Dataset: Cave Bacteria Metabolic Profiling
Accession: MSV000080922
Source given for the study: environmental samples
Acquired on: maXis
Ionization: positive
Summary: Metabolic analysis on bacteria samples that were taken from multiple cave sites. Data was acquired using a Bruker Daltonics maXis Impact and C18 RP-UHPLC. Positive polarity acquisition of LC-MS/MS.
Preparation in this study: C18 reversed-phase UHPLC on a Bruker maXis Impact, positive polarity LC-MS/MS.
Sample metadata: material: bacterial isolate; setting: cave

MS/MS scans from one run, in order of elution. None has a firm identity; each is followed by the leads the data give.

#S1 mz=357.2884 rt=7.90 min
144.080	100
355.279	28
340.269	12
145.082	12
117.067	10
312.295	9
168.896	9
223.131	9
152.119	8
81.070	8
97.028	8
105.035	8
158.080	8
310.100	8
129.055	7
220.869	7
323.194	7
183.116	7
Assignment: [M+H]+ of C23H36N2O; a weak lead is tryptamine-C13:0, CCCCCCCCCCCCC(=O)NCCc1c[nH]c2ccccc12 or something close to it. Class: Indoles and derivatives. Confidence 0.65.
Peak formulas, by exact mass: 183.116 = C14H15+; 144.080 = C10H10N+; 105.035 = C7H5O+; 81.070 = C6H9+
Chance of each structure for C23H36N2O [M+H]+: tryptamine-C13:0, CCCCCCCCCCCCC(=O)NCCc1c[nH]c2ccccc12: 31%; something else: 69%

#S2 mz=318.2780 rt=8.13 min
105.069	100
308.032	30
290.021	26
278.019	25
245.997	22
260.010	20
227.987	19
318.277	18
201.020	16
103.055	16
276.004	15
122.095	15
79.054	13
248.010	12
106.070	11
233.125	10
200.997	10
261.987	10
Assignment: Tentative composition C21H36NO+. Much of the strong signal is not assigned to this ion.

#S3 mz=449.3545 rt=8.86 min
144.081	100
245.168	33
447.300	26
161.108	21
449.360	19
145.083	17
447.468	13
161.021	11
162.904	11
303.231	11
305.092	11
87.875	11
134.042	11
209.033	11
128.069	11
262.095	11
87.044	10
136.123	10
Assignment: By mass alone: 87.044 C4H7O2+. Formula: undetermined. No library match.

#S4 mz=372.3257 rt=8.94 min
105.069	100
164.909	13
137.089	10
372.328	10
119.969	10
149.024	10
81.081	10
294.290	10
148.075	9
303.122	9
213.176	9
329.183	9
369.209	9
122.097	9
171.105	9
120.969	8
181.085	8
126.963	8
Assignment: Ranked ion formulas (unconfirmed): C25H42NO+ (score 0.56, explains 42%). If right, neutral C25H41NO, [M+H]+. Assuming C25H42NO+: fragments: 148.075 C9H10NO+, 122.097 C8H12N+, 105.069 C8H9+. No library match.

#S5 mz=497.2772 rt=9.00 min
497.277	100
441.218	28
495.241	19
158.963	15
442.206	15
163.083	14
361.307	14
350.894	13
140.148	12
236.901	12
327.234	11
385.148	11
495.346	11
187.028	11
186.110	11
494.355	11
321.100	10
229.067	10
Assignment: Tentative composition C28H43NaO4P+. This ion alone may not settle the call.

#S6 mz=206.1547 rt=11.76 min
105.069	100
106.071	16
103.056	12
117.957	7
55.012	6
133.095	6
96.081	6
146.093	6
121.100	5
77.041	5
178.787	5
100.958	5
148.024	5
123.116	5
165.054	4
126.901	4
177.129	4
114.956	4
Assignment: Ranked ion formulas (unconfirmed): C13H20NO+ (score 0.51, explains 40%). If right, neutral C13H19NO, [M+H]+. Assuming C13H20NO+: assigned ions: 177.129 C12H17O+, 123.116 C9H15+, 121.100 C9H13+, 105.069 C8H9+, 103.056 C8H7+, 96.081 C6H10N+. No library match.

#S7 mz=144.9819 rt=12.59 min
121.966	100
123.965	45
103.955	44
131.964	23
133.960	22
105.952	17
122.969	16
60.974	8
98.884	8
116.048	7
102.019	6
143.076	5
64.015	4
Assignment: Likely inorganic or metal-containing ion. Confidence 0.80.
